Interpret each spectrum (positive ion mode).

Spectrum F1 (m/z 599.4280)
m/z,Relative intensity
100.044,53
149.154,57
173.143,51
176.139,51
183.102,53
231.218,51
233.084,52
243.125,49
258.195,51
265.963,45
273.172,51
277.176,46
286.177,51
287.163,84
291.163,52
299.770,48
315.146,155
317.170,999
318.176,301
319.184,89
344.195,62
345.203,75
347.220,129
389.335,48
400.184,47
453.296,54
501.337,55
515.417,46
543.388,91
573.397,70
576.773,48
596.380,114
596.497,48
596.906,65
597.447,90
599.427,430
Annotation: Tentative composition C35H60NaO6+. Eluted at 492 s.

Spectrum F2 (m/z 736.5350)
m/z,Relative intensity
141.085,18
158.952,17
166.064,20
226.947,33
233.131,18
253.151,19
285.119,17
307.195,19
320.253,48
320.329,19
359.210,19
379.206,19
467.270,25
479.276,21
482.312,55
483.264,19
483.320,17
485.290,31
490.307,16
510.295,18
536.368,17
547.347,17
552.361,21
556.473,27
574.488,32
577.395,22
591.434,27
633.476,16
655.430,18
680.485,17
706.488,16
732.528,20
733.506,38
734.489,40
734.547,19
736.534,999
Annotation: Ion formula C40H75NNaO9+; adduct and structure open. This ion alone may not settle the call. Eluted at 484 s.

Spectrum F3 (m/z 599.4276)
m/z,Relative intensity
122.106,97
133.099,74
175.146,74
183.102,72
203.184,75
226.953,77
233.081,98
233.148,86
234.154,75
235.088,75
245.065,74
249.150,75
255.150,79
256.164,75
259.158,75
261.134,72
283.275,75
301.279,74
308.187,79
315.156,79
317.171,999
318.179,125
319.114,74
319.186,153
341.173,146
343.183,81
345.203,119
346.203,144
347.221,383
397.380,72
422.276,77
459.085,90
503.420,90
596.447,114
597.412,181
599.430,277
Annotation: Tentative composition C35H60NaO6+. A better scan would help confirm this. (p = 0.71). Eluted at 498 s.
Assigned peaks: 599.430: precursor; 503.420: C34H56NaO+ loss of CH4O5; 345.203: C19H30NaO4+; 341.173: C19H26NaO4+; 319.186: C17H28NaO4+; 319.114: C15H20NaO6+; 318.179: C17H27NaO4+•; 317.171: C17H26NaO4+; 315.156: C17H24NaO4+; 261.134: C12H21O6+; 233.081: C13H13O4+; 183.102: C10H15O3+

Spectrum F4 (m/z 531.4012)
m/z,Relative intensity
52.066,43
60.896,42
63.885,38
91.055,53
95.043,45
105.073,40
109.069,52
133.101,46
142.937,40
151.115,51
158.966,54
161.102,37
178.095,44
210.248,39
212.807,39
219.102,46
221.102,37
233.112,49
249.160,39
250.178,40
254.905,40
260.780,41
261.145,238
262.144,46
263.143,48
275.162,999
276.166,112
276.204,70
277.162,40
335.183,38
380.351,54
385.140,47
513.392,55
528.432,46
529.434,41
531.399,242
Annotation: Tentative composition C33H55O5+. A better scan would help confirm this. Eluted at 492 s.

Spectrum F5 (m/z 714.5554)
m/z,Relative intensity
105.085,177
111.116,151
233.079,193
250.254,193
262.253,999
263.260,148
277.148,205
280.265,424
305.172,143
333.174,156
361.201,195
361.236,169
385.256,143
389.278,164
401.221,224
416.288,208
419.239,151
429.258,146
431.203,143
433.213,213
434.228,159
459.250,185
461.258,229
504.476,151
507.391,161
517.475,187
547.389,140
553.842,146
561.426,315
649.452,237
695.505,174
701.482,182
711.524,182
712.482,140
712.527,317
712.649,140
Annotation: Ion formula C40H76NO9+; adduct and structure open. A better scan would help confirm this. Eluted at 486 s.

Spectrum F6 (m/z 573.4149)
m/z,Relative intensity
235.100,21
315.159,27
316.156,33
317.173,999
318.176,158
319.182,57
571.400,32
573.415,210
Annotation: C33H58NaO6+; most likely C33H58O6 as [M+Na]+. No structure assigned. (p = 0.88). Eluted at 488 s.
Assigned peaks: 573.415: precursor; 317.173: C17H26NaO4+

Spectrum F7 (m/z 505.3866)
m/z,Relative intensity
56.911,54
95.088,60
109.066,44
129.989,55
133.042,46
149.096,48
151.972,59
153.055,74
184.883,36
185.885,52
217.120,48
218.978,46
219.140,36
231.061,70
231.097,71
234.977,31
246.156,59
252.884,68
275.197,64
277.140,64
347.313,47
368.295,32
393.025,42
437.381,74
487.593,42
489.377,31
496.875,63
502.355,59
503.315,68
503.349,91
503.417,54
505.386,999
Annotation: Tentative composition C31H53O5+. A better scan would help confirm this. Eluted at 500 s.

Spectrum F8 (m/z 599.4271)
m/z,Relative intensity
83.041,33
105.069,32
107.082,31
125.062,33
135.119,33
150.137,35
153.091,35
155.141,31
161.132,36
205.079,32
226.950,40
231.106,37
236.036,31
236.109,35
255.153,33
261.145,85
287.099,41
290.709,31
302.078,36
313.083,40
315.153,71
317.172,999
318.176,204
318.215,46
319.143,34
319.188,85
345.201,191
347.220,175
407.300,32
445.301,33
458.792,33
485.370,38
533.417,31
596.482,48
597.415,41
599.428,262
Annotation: Tentative composition C35H60NaO6+. (p = 0.60). Eluted at 496 s.
Assigned peaks: 599.428: precursor; 345.201: C19H30NaO4+; 319.188: C17H28NaO4+; 317.172: C17H26NaO4+; 261.145: C14H22NaO3+

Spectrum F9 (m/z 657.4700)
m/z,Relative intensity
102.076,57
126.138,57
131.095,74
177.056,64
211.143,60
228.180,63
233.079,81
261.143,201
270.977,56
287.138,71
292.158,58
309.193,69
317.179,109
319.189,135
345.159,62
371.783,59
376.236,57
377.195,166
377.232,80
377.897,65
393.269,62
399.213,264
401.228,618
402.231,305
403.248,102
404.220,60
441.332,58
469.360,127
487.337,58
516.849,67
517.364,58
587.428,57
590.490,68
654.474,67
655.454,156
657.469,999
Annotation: Tentative composition C38H66NaO7+. (p = 0.58). Eluted at 493 s.
Assigned peaks: 657.469: precursor; 590.490: C37H66O5+•; 487.337: C28H48NaO5+ loss of C10H18O2; 441.332: C27H46NaO3+; 403.248: C24H35O5+; 401.228: C22H34NaO5+; 399.213: C22H32NaO5+; 377.232: C22H33O5+; 233.079: C11H14NaO4+

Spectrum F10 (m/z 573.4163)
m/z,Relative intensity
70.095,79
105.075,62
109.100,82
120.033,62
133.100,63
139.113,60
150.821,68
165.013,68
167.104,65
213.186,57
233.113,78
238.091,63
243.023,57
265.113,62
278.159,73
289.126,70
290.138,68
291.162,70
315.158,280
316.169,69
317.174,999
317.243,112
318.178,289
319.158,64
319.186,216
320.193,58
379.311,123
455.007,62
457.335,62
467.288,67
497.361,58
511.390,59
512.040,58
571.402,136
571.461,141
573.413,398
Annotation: C33H58NaO6+; most likely C33H58O6 as [M+Na]+. No structure assigned. A better scan would help confirm this. (p = 0.83). Eluted at 487 s.
Assigned peaks: 573.413: precursor; 319.186: C17H28NaO4+; 317.174: C17H26NaO4+; 213.186: C13H25O2+; 167.104: C8H16NaO2+; 133.100: C10H13+; 109.100: C8H13+

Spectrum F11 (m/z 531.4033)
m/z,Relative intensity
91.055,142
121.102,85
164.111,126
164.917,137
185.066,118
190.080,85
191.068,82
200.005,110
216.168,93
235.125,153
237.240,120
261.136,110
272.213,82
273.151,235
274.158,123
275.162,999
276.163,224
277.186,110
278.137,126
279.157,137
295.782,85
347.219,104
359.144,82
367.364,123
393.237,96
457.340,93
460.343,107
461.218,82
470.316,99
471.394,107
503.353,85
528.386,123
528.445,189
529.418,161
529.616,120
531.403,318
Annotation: Tentative composition C33H55O5+. Eluted at 496 s.

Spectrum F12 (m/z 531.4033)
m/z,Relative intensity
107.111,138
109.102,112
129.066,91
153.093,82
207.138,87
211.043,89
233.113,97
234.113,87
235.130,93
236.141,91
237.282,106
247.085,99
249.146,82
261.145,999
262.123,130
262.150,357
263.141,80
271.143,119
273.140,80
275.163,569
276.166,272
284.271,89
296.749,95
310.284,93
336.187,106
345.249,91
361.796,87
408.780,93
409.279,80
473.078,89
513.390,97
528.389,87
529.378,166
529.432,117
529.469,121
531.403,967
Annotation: Tentative composition C33H55O5+. A better scan would help confirm this. Some main peaks are unassigned, so the spectrum may be mixed. Eluted at 489 s.

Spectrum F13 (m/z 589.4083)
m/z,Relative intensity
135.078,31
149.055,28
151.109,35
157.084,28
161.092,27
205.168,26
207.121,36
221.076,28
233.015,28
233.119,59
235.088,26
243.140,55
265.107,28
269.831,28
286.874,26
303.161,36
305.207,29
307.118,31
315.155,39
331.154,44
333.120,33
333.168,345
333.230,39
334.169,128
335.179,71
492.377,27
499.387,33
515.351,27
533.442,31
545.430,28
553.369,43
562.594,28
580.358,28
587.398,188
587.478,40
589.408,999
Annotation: Tentative composition C35H57O7+. Eluted at 471 s.

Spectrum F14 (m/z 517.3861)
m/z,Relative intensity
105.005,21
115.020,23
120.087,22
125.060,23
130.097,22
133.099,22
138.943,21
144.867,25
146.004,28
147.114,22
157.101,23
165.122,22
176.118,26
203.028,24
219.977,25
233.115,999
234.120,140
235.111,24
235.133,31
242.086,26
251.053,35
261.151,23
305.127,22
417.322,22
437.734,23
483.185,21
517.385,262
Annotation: C30H54NaO5+; most likely C30H54O5 as [M+Na]+. No structure assigned. A better scan would help confirm this. (p = 0.82). Eluted at 496 s.
Assigned peaks: 517.385: precursor; 233.115: C12H18NaO3+

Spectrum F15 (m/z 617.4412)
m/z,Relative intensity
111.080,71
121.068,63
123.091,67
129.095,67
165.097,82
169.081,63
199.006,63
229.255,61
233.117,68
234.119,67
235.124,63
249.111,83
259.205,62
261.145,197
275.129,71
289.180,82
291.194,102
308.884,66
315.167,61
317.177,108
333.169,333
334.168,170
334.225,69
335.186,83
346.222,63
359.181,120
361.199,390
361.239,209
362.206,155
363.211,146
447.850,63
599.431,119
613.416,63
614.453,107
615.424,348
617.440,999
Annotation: Tentative composition C37H61O7+. Eluted at 487 s.

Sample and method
Organism listed for the study: Homo sapiens
Mass spectrometer: maXis
Preparation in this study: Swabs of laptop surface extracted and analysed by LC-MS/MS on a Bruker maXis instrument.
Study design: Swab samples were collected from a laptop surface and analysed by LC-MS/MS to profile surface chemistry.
Material: laptop surface swab
Setting: laptop surface
Dataset: laptop v3
Accession: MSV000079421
